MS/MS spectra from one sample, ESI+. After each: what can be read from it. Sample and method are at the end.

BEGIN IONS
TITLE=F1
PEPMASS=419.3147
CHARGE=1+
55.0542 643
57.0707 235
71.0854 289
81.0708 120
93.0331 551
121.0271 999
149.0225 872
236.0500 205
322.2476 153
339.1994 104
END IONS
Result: C26H43O4+; most likely C26H42O4 as [M+H]+. No structure assigned. Confidence 0.90. tR 1164 s.
Chance of each structure for C26H42O4 [M+H]+: Diisononyl phthalate, CC(C)CCCCCCOC(=O)c1ccccc1C(=O)OCCCCCCC(C)C 0.21; CC(C)CCCCCCCCOC(=O)c1ccccc1C(=O)OCCCCC(C)C 0.07; Octyl decyl phthalate, CCCCCCCCCCOC(=O)c1ccccc1C(=O)OCCCCCCCC 0.05; CC(C)CCCCCCCOC(=O)c1ccccc1C(=O)OCCCCCC(C)C 0.04; something else 0.63
Assigned peaks: 55.0542 C4H7+; 57.0707 C4H9+; 71.0854 C5H11+; 81.0708 C6H9+; 93.0331 C6H5O+; 149.0225 C8H5O3+

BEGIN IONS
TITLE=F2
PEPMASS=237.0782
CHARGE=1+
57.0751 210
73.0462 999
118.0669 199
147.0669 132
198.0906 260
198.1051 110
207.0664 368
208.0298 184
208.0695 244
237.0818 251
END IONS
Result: Reads as siloxane background ion. A better scan would help confirm this. Confidence 0.93. tR 1164 s.

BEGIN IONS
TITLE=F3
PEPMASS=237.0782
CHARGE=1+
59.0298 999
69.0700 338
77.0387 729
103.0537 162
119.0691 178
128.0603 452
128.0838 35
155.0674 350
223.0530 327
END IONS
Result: Reads as siloxane background ion. A better scan would help confirm this. Confidence 0.93. tR 1165 s.

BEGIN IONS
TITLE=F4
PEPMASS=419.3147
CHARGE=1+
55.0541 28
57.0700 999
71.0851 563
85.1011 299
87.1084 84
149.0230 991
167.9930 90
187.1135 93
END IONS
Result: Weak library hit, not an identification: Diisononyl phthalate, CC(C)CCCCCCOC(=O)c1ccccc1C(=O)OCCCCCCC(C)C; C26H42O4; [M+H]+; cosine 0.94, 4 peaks. Formula candidates: C26H43O4+ (77% of fragment height). Under C26H43O4+: peaks explained: 149.0230 C8H5O3+, 85.1011 C6H13+, 71.0851 C5H11+, 57.0700 C4H9+. tR 1166 s.

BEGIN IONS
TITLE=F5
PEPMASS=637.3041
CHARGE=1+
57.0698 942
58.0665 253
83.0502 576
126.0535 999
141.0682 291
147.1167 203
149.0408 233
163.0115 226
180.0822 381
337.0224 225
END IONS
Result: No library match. No formula scored well. Low-mass fragments fit 147.1167 C11H15+, 57.0698 C4H9+. tR 1165 s.

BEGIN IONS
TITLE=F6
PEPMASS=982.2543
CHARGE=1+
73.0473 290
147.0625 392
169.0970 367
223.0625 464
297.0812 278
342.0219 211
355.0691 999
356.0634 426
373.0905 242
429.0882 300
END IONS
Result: Reads as siloxane background ion. A better scan would help confirm this. Confidence 0.93. tR 1163 s.

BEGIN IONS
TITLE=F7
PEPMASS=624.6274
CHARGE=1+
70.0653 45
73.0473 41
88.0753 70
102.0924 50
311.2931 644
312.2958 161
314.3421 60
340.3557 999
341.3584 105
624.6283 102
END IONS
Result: [M+H]+ of C40H81NO3; a weak lead is 2-[2-hydroxyethyl(octadecyl)amino]ethyl octadecanoate, CCCCCCCCCCCCCCCCCCN(CCO)CCOC(=O)CCCCCCCCCCCCCCCCC or something close to it. Class: Fatty Acyls. Confidence 0.70. tR 1166 s.
Chance of each structure for C40H81NO3 [M+H]+: 2-[2-hydroxyethyl(octadecyl)amino]ethyl octadecanoate, CCCCCCCCCCCCCCCCCCN(CCO)CCOC(=O)CCCCCCCCCCCCCCCCC 0.70; something else 0.30
Assigned peaks: 70.0653 C4H8N+; 88.0753 C4H10NO+; 311.2931 C20H39O2+; 314.3421 C20H44NO+; 340.3557 C22H46NO+; 624.6283 C40H82NO3+ precursor

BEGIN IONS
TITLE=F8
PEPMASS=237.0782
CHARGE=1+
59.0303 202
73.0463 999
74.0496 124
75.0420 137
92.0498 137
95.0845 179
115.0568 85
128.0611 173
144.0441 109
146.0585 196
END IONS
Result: Reads as siloxane background ion. A better scan would help confirm this. Confidence 0.93. tR 1164 s.

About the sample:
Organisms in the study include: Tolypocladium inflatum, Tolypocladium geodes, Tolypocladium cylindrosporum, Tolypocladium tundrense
Instrument: 6545 Q-TOF LC/MS
Preparation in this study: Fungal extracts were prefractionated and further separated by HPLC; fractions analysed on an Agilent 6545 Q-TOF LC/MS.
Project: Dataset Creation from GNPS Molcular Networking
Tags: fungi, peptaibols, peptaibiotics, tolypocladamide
